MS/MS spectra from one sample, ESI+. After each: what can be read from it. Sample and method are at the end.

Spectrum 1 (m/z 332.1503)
105.034/22 = C7H5O+;
149.059/100 = C9H9O2+;
150.063/11
-> Likely Diethylene glycol dibenzoate, O=C(OCCOCCOC(=O)c1ccccc1)c1ccccc1 or a close isomer (C18H18O5, [M+NH4]+). Elutes at 11 s.
Chance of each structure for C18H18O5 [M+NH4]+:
- 0.49 Diethylene glycol dibenzoate, O=C(OCCOCCOC(=O)c1ccccc1)c1ccccc1
- 0.51 none of these

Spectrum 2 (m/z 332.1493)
105.034/21 = C7H5O+;
106.039/2;
149.060/100 = C9H9O2+;
150.064/13
-> Likely Diethylene glycol dibenzoate, O=C(OCCOCCOC(=O)c1ccccc1)c1ccccc1 or a close isomer (C18H18O5, [M+NH4]+). Elutes at 75 s.
Chance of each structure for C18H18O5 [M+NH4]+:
- 0.49 Diethylene glycol dibenzoate, O=C(OCCOCCOC(=O)c1ccccc1)c1ccccc1
- 0.51 none of these

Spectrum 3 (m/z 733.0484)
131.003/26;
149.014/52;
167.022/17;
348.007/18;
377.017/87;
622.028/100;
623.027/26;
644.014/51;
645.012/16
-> Candidate ion formulas, none certain: C21H27NaO25P+, score 0.08. Elutes at 146 s.

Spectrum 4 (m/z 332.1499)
105.034/18 = C7H5O+;
149.012/2;
149.059/100 = C9H9O2+;
150.063/11
-> Likely Diethylene glycol dibenzoate, O=C(OCCOCCOC(=O)c1ccccc1)c1ccccc1 or a close isomer (C18H18O5, [M+NH4]+). Elutes at 240 s.
Chance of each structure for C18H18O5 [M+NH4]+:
- 0.49 Diethylene glycol dibenzoate, O=C(OCCOCCOC(=O)c1ccccc1)c1ccccc1
- 0.51 none of these

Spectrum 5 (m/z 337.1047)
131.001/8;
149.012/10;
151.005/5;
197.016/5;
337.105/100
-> Likely metal adduct ion. Elutes at 259 s.

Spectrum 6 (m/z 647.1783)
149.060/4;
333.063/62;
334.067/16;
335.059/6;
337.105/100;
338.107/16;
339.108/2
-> Candidate ion formulas, none certain: C34H31O13+, score 0.12; C27H35O18+, score 0.11; C22H35N2O20+, score 0.08. Elutes at 263 s.

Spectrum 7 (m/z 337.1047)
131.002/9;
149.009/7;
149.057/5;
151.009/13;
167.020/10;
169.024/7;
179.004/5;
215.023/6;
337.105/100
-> The ion is C18H18NaO5+. This ion alone may not settle the call. Elutes at 320 s.

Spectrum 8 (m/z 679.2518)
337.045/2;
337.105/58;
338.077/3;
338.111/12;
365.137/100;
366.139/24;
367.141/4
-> Candidate ion formulas, none certain: C33H44O13P+, score 0.19. Elutes at 367 s.

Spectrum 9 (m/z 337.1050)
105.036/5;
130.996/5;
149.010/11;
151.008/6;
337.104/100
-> Tentative composition C18H18NaO5+. This ion alone may not settle the call. Elutes at 415 s.

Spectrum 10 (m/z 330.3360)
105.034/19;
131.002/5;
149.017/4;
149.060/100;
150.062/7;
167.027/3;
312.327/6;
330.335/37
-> The ion is C20H44NO2+. Elutes at 425 s.

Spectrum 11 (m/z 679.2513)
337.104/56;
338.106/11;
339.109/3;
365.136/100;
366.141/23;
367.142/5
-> Candidate ion formulas, none certain: C33H44O13P+, score 0.19. Elutes at 431 s.

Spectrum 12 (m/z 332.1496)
105.034/17 = C7H5O+;
149.010/3;
149.059/100 = C9H9O2+;
150.065/14
-> Likely Diethylene glycol dibenzoate, O=C(OCCOCCOC(=O)c1ccccc1)c1ccccc1 or a close isomer (C18H18O5, [M+NH4]+). Class: Benzene and substituted derivatives. Elutes at 435 s.
Chance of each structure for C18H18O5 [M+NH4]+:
- 0.49 Diethylene glycol dibenzoate, O=C(OCCOCCOC(=O)c1ccccc1)c1ccccc1
- 0.51 none of these

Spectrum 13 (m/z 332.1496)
105.034/32 = C7H5O+;
149.059/100 = C9H9O2+;
150.064/11;
179.005/5;
215.020/6
-> Likely Diethylene glycol dibenzoate, O=C(OCCOCCOC(=O)c1ccccc1)c1ccccc1 or a close isomer (C18H18O5, [M+NH4]+). Elutes at 477 s.
Chance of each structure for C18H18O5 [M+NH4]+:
- 0.49 Diethylene glycol dibenzoate, O=C(OCCOCCOC(=O)c1ccccc1)c1ccccc1
- 0.51 none of these

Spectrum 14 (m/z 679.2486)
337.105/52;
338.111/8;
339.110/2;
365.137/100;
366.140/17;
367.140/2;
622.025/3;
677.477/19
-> Candidate ion formulas, none certain: C29H43O18+, score 0.09. Elutes at 507 s.

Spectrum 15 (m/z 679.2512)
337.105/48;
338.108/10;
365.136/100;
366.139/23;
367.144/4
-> Candidate ion formulas, none certain: C38H40NaO10+, score 0.08. Elutes at 666 s.

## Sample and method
Source given for the study: food metagenome
Instrument: maXis
Sample: extract: ethanol extraction; beverage category: sugarcane; method: C18 RP-UHPLC, positive mode, Bruker maXis Impact; material: rum (40%alc/vol)
Title: GFOP beverage
